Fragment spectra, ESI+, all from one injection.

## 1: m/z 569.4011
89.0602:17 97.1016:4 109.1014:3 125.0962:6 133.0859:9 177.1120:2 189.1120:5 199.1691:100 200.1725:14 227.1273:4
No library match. Formula candidates: C32H57O8+, score 0.19. Fragments with one fitting formula: 89.0602 C4H9O2+. Often a marker: 89.0602 (polyethylene glycol unit); isomers are possible. tR 5.1 min.

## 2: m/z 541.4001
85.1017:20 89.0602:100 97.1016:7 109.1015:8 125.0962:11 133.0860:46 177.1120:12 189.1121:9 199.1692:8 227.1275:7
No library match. No confident formula. Fragments with one fitting formula: 109.1015 C8H13+, 97.1016 C7H13+, 89.0602 C4H9O2+, 85.1017 C6H13+. Often a marker: 89.0602 (polyethylene glycol unit); isomers are possible. tR 5.1 min.

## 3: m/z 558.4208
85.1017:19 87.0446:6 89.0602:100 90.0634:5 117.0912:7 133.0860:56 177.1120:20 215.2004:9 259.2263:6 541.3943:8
[M+NH4]+ of C27H56O10; best candidate, uncertain: CCCCCCCCCOCCOCCOCCOCCOCCOCCOCCOCCOCCO. Class: Organooxygen compounds. (p = 0.70). tR 5.0 min.
Annotated peaks: 541.3943 C27H57O10+ (NH3 lost); 259.2263 C15H31O3+; 215.2004 C13H27O2+; 117.0912 C6H13O2+; 89.0602 C4H9O2+; 87.0446 C4H7O2+; 85.1017 C6H13+
Possible structures for C27H56O10 [M+NH4]+ (probability): 0.70 CCCCCCCCCOCCOCCOCCOCCOCCOCCOCCOCCOCCO; 0.30 something else

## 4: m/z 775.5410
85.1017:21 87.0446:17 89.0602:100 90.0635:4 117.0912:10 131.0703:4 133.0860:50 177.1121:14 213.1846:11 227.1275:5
Best ion formula, uncertain: C38H79O15+. Class: Organooxygen compounds. (p = 0.82). tR 5.2 min.
Annotated peaks: 227.1275 C12H19O4+; 213.1846 C13H25O2+; 131.0703 C6H11O3+; 117.0912 C6H13O2+; 89.0602 C4H9O2+; 87.0446 C4H7O2+; 85.1017 C6H13+

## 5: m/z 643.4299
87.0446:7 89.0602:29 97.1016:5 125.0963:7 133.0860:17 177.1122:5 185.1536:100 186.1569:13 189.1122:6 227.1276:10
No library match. Formula candidates: C31H63O13+, score 0.09. Fragments with one fitting formula: 89.0602 C4H9O2+, 87.0446 C4H7O2+. Often a marker: 89.0602 (polyethylene glycol unit); isomers are possible. tR 4.9 min.

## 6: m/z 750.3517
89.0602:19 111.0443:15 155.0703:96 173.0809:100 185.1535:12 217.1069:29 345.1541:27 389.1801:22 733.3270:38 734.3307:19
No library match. No confident formula. Precursor loses NH3 to 733.3270. Fragments with one fitting formula: 89.0602 C4H9O2+. Often a marker: 89.0602 (polyethylene glycol unit); isomers are possible. tR 5.0 min.

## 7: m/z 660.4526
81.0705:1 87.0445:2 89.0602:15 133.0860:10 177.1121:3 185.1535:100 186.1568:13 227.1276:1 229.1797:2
Likely CCCCCCCCC(=O)OCCOCCOCCOCCOCCOCCOCCOCCOCCOCCOCCO (C31H62O13, [M+NH4]+). Class: Fatty Acyls. (p = 0.72). tR 4.9 min.
Annotated peaks: 185.1535 C11H21O2+ (*CCOC(=O)CCCCCCCC); 89.0602 C4H9O2+ (*CCOCCO)
Possible structures for C31H62O13 [M+NH4]+ (probability): 0.72 CCCCCCCCC(=O)OCCOCCOCCOCCOCCOCCOCCOCCOCCOCCOCCO; 0.28 something else

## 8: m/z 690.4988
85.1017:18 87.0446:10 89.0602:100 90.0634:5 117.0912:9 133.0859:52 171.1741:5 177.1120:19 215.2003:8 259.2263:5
[M+NH4]+ of C33H68O13; best candidate, uncertain: CCCCCCCCCOCCOCCOCCOCCOCCOCCOCCOCCOCCOCCOCCOCCO. (p = 0.52). tR 5.0 min.
Annotated peaks: 259.2263 C15H31O3+; 215.2003 C13H27O2+; 171.1741 C11H23O+; 117.0912 C6H13O2+; 89.0602 C4H9O2+; 87.0446 C4H7O2+; 85.1017 C6H13+
Possible structures for C33H68O13 [M+NH4]+ (probability): 0.52 CCCCCCCCCOCCOCCOCCOCCOCCOCCOCCOCCOCCOCCOCCOCCO; 0.48 something else

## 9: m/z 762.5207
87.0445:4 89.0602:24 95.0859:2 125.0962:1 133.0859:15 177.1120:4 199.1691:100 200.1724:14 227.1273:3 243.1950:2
Likely CCCCCCCCCC(=O)OCCOCCOCCOCCOCCOCCOCCOCCOCCOCCOCCOCCOCCO (C36H72O15, [M+NH4]+). Class: Fatty Acyls. (p = 0.72). tR 5.1 min.
Annotated peaks: 199.1691 C12H23O2+ (*CCOC(=O)CCCCCCCCC); 89.0602 C4H9O2+ (*CCOCCO)
Possible structures for C36H72O15 [M+NH4]+ (probability): 0.72 CCCCCCCCCC(=O)OCCOCCOCCOCCOCCOCCOCCOCCOCCOCCOCCOCCOCCO; 0.28 something else

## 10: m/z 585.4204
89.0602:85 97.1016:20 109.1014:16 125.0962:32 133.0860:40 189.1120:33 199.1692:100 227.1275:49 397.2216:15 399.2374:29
Likely formula C29H60O11 ([M+H]+, ion C29H61O11+). (p = 0.82). tR 5.1 min.
Annotated peaks: 227.1275 C12H19O4+; 199.1692 C12H23O2+; 189.1120 C9H17O4+; 125.0962 C8H13O+; 109.1014 C8H13+; 97.1016 C7H13+; 89.0602 C4H9O2+
Possible structures for C29H60O11 [M+H]+ (probability): 0.34 CCCCCCCCCOCCOCCOCCOCCOCCOCCOCCOCCOCCOCCO; 0.66 something else

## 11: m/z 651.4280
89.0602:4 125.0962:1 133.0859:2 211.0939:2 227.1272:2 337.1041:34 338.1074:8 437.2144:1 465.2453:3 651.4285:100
Best ion formula, uncertain: C31H64NaO12+. This ion alone may not settle the call. tR 5.1 min.

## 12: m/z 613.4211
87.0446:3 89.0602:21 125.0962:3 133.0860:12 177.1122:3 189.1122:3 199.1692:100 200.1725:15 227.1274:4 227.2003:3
[M+H]+ of C30H60O12; best candidate, uncertain: CCCCCCCCCC(=O)OCCOCCOCCOCCOCCOCCOCCOCCOCCOCCO. Class: Fatty Acyls. (p = 0.68). tR 5.1 min.
Annotated peaks: 199.1692 C12H23O2+; 89.0602 C4H9O2+
Possible structures for C30H60O12 [M+H]+ (probability): 0.68 CCCCCCCCCC(=O)OCCOCCOCCOCCOCCOCCOCCOCCOCCOCCO; 0.32 something else

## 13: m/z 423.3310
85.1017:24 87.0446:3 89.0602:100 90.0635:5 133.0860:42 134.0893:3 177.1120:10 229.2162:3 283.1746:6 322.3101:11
Tentatively CCCCCCCCCCOCCOCCOCCOCCOCCOCCO or a related isomer (C22H46O7, [M+H]+). (p = 0.53). tR 5.3 min.
Annotated peaks: 283.1746 C12H27O7+; 89.0602 C4H9O2+; 85.1017 C6H13+
Possible structures for C22H46O7 [M+H]+ (probability): 0.53 CCCCCCCCCCOCCOCCOCCOCCOCCOCCO; 0.47 something else

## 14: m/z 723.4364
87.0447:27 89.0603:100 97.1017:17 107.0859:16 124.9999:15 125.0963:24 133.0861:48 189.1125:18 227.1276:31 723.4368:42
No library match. No confident formula. Fragments with one fitting formula: 107.0859 C8H11+, 97.1017 C7H13+, 89.0603 C4H9O2+, 87.0447 C4H7O2+. Often a marker: 89.0603 (polyethylene glycol unit); isomers are possible. tR 5.0 min.

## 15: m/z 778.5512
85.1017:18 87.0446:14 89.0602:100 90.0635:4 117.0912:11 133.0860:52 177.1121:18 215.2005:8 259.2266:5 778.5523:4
Tentatively CCCCCCCCCOCCOCCOCCOCCOCCOCCOCCOCCOCCOCCOCCOCCOCCOCCO or a related isomer (C37H76O15, [M+NH4]+). (p = 0.51). tR 5.0 min.
Annotated peaks: 778.5523 C37H80NO15+ (precursor); 259.2266 C15H31O3+; 215.2005 C13H27O2+; 117.0912 C6H13O2+; 89.0602 C4H9O2+; 87.0446 C4H7O2+; 85.1017 C6H13+
Possible structures for C37H76O15 [M+NH4]+ (probability): 0.38 CCCCCCCCCOCCOCCOCCOCCOCCOCCOCCOCCOCCOCCOCCOCCOCCOCCO; 0.62 something else

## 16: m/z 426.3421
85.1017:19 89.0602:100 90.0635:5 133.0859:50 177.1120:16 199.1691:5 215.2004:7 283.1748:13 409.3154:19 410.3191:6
[M+NH4]+ of C21H44O7; best candidate, uncertain: CCCCCCCCCOCCOCCOCCOCCOCCOCCO. Class: Organooxygen compounds. (p = 0.66). tR 5.1 min.
Annotated peaks: 409.3154 C21H45O7+ (NH3 lost); 283.1748 C12H27O7+; 215.2004 C13H27O2+; 199.1691 C12H23O2+; 89.0602 C4H9O2+; 85.1017 C6H13+
Possible structures for C21H44O7 [M+NH4]+ (probability): 0.66 CCCCCCCCCOCCOCCOCCOCCOCCOCCO; 0.34 something else

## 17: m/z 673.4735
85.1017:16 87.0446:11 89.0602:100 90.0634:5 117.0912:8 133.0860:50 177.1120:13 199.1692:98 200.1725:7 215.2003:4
Best ion formula, uncertain: C33H69O13+. (p = 0.77). tR 5.1 min.
Annotated peaks: 199.1692 C12H23O2+; 117.0912 C6H13O2+; 89.0602 C4H9O2+; 87.0446 C4H7O2+; 85.1017 C6H13+

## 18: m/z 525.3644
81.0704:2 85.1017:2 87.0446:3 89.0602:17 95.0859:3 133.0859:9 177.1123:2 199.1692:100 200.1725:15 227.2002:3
Best ion formula, uncertain: C26H53O10+. (p = 0.77). tR 5.1 min.
Annotated peaks: 199.1692 C12H23O2+; 89.0602 C4H9O2+

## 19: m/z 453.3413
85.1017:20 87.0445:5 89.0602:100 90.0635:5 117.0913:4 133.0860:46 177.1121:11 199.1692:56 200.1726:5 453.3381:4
The ion is C23H49O8+. Class: Organooxygen compounds. This scan alone may not settle the call. (p = 0.96). tR 5.1 min.
Annotated peaks: 453.3381 C23H49O8+ (precursor); 199.1692 C12H23O2+; 89.0602 C4H9O2+; 87.0445 C4H7O2+; 85.1017 C6H13+

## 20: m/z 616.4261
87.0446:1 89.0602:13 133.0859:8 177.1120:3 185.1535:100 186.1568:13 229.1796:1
[M+NH4]+ of C29H58O12; best candidate, uncertain: CCCCCCCCC(=O)OCCOCCOCCOCCOCCOCCOCCOCCOCCOCCO. Class: Fatty Acyls. (p = 0.64). tR 4.9 min.
Annotated peaks: 185.1535 C11H21O2+; 89.0602 C4H9O2+
Possible structures for C29H58O12 [M+NH4]+ (probability): 0.64 CCCCCCCCC(=O)OCCOCCOCCOCCOCCOCCOCCOCCOCCOCCO; 0.36 something else

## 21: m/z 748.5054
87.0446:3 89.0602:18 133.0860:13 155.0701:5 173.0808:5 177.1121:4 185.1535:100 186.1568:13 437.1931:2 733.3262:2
[M+NH4]+ of C35H70O15; best candidate, uncertain: CCCCCCCCC(=O)OCCOCCOCCOCCOCCOCCOCCOCCOCCOCCOCCOCCOCCO. (p = 0.64). tR 4.9 min.
Annotated peaks: 185.1535 C11H21O2+; 173.0808 C8H13O4+; 155.0701 C8H11O3+; 89.0602 C4H9O2+
Possible structures for C35H70O15 [M+NH4]+ (probability): 0.64 CCCCCCCCC(=O)OCCOCCOCCOCCOCCOCCOCCOCCOCCOCCOCCOCCOCCO; 0.36 something else

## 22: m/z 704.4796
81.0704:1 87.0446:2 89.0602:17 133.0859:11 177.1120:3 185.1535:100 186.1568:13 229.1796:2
[M+NH4]+ of C33H66O14; best candidate, uncertain: CCCCCCCCC(=O)OCCOCCOCCOCCOCCOCCOCCOCCOCCOCCOCCOCCO. Class: Fatty Acyls. (p = 0.68). tR 4.9 min.
Annotated peaks: 185.1535 C11H21O2+; 89.0602 C4H9O2+
Possible structures for C33H66O14 [M+NH4]+ (probability): 0.68 CCCCCCCCC(=O)OCCOCCOCCOCCOCCOCCOCCOCCOCCOCCOCCOCCO; 0.32 something else

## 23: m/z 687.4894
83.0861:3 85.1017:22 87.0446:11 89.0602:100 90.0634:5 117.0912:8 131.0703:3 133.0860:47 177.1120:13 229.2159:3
Tentatively CCCCCCCCCCOCCOCCOCCOCCOCCOCCOCCOCCOCCOCCOCCOCCO or a related isomer (C34H70O13, [M+H]+). (p = 0.69). tR 5.2 min.
Annotated peaks: 117.0912 C6H13O2+; 89.0602 C4H9O2+; 87.0446 C4H7O2+; 85.1017 C6H13+
Possible structures for C34H70O13 [M+H]+ (probability): 0.69 CCCCCCCCCCOCCOCCOCCOCCOCCOCCOCCOCCOCCOCCOCCOCCO; 0.31 something else

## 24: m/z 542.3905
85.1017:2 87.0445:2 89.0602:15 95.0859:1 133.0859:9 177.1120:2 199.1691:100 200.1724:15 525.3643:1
Likely CCCCCCCCCC(=O)OCCOCCOCCOCCOCCOCCOCCOCCO (C26H52O10, [M+NH4]+). (p = 0.71). tR 5.1 min.
Annotated peaks: 199.1691 C12H23O2+ (*CCOC(=O)CCCCCCCCC); 89.0602 C4H9O2+ (*CCOCCO)
Possible structures for C26H52O10 [M+NH4]+ (probability): 0.71 CCCCCCCCCC(=O)OCCOCCOCCOCCOCCOCCOCCOCCO; 0.29 something else

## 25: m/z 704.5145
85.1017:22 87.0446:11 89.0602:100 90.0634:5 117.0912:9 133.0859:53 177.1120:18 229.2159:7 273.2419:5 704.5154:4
Tentatively CCCCCCCCCCOCCOCCOCCOCCOCCOCCOCCOCCOCCOCCOCCOCCO or a related isomer (C34H70O13, [M+NH4]+). Class: Organooxygen compounds. (p = 0.54). tR 5.2 min.
Annotated peaks: 704.5154 C34H74NO13+ (precursor); 273.2419 C16H33O3+; 229.2159 C14H29O2+; 117.0912 C6H13O2+; 89.0602 C4H9O2+; 87.0446 C4H7O2+; 85.1017 C6H13+
Possible structures for C34H70O13 [M+NH4]+ (probability): 0.54 CCCCCCCCCCOCCOCCOCCOCCOCCOCCOCCOCCOCCOCCOCCOCCO; 0.46 something else

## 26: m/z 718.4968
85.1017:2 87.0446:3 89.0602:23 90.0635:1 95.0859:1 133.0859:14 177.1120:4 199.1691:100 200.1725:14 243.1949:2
[M+NH4]+ of C34H68O14; best candidate, uncertain: CCCCCCCCCC(=O)OCCOCCOCCOCCOCCOCCOCCOCCOCCOCCOCCOCCO. Class: Fatty Acyls. (p = 0.62). tR 5.1 min.
Annotated peaks: 199.1691 C12H23O2+; 89.0602 C4H9O2+
Possible structures for C34H68O14 [M+NH4]+ (probability): 0.62 CCCCCCCCCC(=O)OCCOCCOCCOCCOCCOCCOCCOCCOCCOCCOCCOCCO; 0.38 something else

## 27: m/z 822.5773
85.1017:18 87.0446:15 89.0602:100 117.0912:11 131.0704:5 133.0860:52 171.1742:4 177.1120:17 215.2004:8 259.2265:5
Tentatively CCCCCCCCCOCCOCCOCCOCCOCCOCCOCCOCCOCCOCCOCCOCCOCCOCCOCCO or a related isomer (C39H80O16, [M+NH4]+). Class: Organooxygen compounds. (p = 0.50). tR 5.0 min.
Annotated peaks: 259.2265 C15H31O3+; 215.2004 C13H27O2+; 171.1742 C11H23O+; 131.0704 C6H11O3+; 117.0912 C6H13O2+; 89.0602 C4H9O2+; 87.0446 C4H7O2+; 85.1017 C6H13+
Possible structures for C39H80O16 [M+NH4]+ (probability): 0.34 CCCCCCCCCOCCOCCOCCOCCOCCOCCOCCOCCOCCOCCOCCOCCOCCOCCOCCO; 0.03 CCCCCCC(C)COCCOCCOCCOCCOCCOCCOCCOCCOCCOCCOCCOCCOCCOCCOCCO (in silico); 0.63 something else

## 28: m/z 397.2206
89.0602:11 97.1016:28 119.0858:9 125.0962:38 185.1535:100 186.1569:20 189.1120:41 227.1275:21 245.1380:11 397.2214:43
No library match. Formula candidates: C21H33O7+, score 0.72. Under C21H33O7+: assigned ions: 245.1380 C12H21O5+, 227.1275 C12H19O4+, 189.1120 C9H17O4+, 185.1535 C11H21O2+, 125.0962 C8H13O+, 119.0858 C9H11+, 97.1016 C7H13+, 89.0602 C4H9O2+. tR 4.9 min.

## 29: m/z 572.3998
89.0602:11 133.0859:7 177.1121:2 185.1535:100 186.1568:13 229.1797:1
[M+NH4]+ of C27H54O11; best candidate, uncertain: CCCCCCCCC(=O)OCCOCCOCCOCCOCCOCCOCCOCCOCCO. Class: Fatty Acyls. (p = 0.62). tR 4.9 min.
Annotated peaks: 185.1535 C11H21O2+; 89.0602 C4H9O2+
Possible structures for C27H54O11 [M+NH4]+ (probability): 0.62 CCCCCCCCC(=O)OCCOCCOCCOCCOCCOCCOCCOCCOCCO; 0.38 something else

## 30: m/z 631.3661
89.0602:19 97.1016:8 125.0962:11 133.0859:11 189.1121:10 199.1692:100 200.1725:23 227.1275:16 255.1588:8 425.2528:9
Best ion formula, uncertain: C32H55O12+. tR 5.1 min.
Annotated peaks: 425.2528 C23H37O7+; 255.1588 C14H23O4+; 227.1275 C12H19O4+; 199.1692 C12H23O2+; 189.1121 C9H17O4+; 125.0962 C8H13O+; 97.1016 C7H13+; 89.0602 C4H9O2+

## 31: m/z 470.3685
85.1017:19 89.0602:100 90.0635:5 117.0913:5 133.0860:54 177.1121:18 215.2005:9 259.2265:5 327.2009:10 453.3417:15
[M+NH4]+ of C23H48O8; best candidate, uncertain: CCCCCCCCCOCCOCCOCCOCCOCCOCCOCCO. Class: Organooxygen compounds. (p = 0.62). tR 5.1 min.
Annotated peaks: 453.3417 C23H49O8+ (NH3 lost); 327.2009 C14H31O8+; 215.2005 C13H27O2+; 117.0913 C6H13O2+; 89.0602 C4H9O2+; 85.1017 C6H13+
Possible structures for C23H48O8 [M+NH4]+ (probability): 0.62 CCCCCCCCCOCCOCCOCCOCCOCCOCCOCCO; 0.38 something else

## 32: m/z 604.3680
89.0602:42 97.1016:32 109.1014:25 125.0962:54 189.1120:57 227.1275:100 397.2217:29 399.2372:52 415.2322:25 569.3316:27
Best ion formula, uncertain: C30H54NO11+. tR 5.1 min.
Annotated peaks: 569.3316 C30H49O10+ (H2O + NH3 lost); 415.2322 C21H35O8+; 399.2372 C21H35O7+; 397.2217 C21H33O7+; 227.1275 C12H19O4+; 189.1120 C9H17O4+; 125.0962 C8H13O+; 109.1014 C8H13+; 97.1016 C7H13+; 89.0602 C4H9O2+

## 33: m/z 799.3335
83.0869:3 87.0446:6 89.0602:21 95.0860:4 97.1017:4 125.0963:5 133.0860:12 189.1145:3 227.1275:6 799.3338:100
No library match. No confident formula. Fragments with one fitting formula: 97.1017 C7H13+, 95.0860 C7H11+, 89.0602 C4H9O2+, 87.0446 C4H7O2+. Often a marker: 89.0602 (polyethylene glycol unit); isomers are possible. tR 5.0 min.

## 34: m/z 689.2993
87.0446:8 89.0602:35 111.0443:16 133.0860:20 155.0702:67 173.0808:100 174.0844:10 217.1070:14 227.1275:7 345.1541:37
Best ion formula, uncertain: C32H49O16+. (p = 0.68). tR 5.0 min.
Annotated peaks: 345.1541 C16H25O8+; 227.1275 C12H19O4+; 217.1070 C10H17O5+; 173.0808 C8H13O4+; 155.0702 C8H11O3+; 111.0443 C6H7O2+; 89.0602 C4H9O2+; 87.0446 C4H7O2+
Possible structures for C16H24O8 [2M+H]+ (probability): 0.30 1,4,11,14-tetraoxacycloicosane-5,10,15,20-tetrone, O=C1CCCCC(=O)OCCOC(=O)CCCCC(=O)OCCO1; 0.70 something else

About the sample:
Organism: Homo sapiens
MS platform: Q Exactive
Preparation in this study: Swabs with prewashed 50% ethanol, data dependent MS/MS on a Q Exactive.
Extract: 50% ethanol swab
Material: skin or object surface swab
Title: MS Group 4 Person 4.1 through 4.4
